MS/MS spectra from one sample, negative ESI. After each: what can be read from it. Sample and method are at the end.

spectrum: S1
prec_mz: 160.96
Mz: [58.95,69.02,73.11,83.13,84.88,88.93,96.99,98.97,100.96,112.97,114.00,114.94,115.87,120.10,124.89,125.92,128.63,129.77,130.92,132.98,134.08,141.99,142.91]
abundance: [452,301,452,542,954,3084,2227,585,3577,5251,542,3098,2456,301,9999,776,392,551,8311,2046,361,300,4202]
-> Tentative composition C6H3Cl2O-. This spectrum alone may not be enough to confirm it. RT 11.2 min. Energy setting: 35.

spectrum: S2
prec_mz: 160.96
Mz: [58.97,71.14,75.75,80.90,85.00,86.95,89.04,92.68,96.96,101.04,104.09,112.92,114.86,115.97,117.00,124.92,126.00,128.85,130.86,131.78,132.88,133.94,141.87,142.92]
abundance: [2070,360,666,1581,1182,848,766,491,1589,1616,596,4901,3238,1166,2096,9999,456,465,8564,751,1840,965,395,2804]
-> Tentative composition C6H3Cl2O-. This spectrum alone may not be enough to confirm it. RT 12.6 min. Energy setting: 35.

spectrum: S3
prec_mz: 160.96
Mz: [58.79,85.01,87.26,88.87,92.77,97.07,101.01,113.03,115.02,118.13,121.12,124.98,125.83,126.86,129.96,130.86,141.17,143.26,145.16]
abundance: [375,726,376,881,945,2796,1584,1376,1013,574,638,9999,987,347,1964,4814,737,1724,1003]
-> Tentative composition C6H3Cl2O-. This spectrum alone may not be enough to confirm it. RT 14.0 min. Energy setting: 35.

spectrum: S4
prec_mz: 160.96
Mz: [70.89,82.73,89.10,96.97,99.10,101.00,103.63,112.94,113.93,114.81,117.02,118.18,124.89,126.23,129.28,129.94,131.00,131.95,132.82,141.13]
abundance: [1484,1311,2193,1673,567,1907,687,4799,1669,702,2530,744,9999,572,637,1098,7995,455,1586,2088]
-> Tentative composition C6H3Cl2O-. This spectrum alone may not be enough to confirm it. RT 15.1 min. Energy setting: 35.

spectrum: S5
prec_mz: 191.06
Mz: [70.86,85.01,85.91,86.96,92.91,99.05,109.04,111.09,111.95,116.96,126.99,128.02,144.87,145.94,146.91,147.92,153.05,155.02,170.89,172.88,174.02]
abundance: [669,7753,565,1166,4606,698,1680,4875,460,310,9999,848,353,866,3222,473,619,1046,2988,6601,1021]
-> Tentative composition C7H11O6-. This spectrum alone may not be enough to confirm it. RT 19.7 min. Energy setting: 35.

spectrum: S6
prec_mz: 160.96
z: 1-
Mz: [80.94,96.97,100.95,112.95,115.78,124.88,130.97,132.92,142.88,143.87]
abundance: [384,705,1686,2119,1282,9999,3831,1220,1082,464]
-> Tentative composition C6H3Cl2O-. This spectrum alone may not be enough to confirm it. RT 20.1 min. Energy setting: 35.

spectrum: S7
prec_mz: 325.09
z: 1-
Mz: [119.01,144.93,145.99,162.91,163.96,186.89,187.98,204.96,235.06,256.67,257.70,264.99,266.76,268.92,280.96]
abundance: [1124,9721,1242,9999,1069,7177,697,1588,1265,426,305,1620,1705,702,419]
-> Tentative composition C15H17O8-. This spectrum alone may not be enough to confirm it. RT 21.5 min. Energy setting: 35.

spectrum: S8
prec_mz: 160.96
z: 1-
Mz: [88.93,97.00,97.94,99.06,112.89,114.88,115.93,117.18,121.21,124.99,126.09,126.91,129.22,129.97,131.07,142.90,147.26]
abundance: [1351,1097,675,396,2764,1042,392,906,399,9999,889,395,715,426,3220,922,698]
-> Tentative composition C6H3Cl2O-. This spectrum alone may not be enough to confirm it. RT 23.3 min. Energy setting: 35.

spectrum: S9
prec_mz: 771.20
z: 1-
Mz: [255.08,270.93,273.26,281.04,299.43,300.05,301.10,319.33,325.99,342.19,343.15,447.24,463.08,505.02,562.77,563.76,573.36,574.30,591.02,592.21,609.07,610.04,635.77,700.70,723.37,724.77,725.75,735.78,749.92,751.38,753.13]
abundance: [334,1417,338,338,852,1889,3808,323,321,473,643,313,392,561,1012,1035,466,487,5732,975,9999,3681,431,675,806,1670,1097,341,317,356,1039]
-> Tentative composition C33H39O21-. This spectrum alone may not be enough to confirm it. RT 23.4 min. Energy setting: 35.

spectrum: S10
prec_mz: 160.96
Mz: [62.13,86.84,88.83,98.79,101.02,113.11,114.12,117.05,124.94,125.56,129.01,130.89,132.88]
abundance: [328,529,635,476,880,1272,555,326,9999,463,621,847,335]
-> Tentative composition C6H3Cl2O-. This spectrum alone may not be enough to confirm it. RT 26.8 min. Energy setting: 35.

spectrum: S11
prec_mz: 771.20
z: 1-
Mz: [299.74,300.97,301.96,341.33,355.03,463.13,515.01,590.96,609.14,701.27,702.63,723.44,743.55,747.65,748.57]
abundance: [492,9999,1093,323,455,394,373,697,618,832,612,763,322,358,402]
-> Tentative composition C33H39O21-. This spectrum alone may not be enough to confirm it. (p = 0.78). RT 27.4 min. Energy setting: 35.

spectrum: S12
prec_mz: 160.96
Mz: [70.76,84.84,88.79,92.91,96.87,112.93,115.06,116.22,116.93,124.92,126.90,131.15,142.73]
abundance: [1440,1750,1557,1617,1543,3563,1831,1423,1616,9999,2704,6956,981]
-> Tentative composition C6H3Cl2O-. This spectrum alone may not be enough to confirm it. RT 30.9 min. Energy setting: 35.

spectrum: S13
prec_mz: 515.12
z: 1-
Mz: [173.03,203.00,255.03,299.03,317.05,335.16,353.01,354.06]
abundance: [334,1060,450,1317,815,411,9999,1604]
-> Tentative composition C25H23O12-. This spectrum alone may not be enough to confirm it. RT 34.9 min. Energy setting: 35.

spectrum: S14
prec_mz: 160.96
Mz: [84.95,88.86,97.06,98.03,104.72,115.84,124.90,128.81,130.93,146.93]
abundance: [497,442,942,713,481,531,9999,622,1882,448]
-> Tentative composition C6H3Cl2O-. This spectrum alone may not be enough to confirm it. RT 38.8 min. Energy setting: 35.

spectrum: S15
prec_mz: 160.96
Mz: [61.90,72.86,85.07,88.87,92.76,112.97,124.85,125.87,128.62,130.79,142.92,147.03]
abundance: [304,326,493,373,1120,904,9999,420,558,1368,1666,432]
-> Tentative composition C6H3Cl2O-. This spectrum alone may not be enough to confirm it. RT 39.2 min. Energy setting: 35.

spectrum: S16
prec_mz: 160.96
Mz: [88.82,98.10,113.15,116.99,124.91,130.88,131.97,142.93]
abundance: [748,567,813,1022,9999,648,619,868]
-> Tentative composition C6H3Cl2O-. This spectrum alone may not be enough to confirm it. RT 40.8 min. Energy setting: 35.
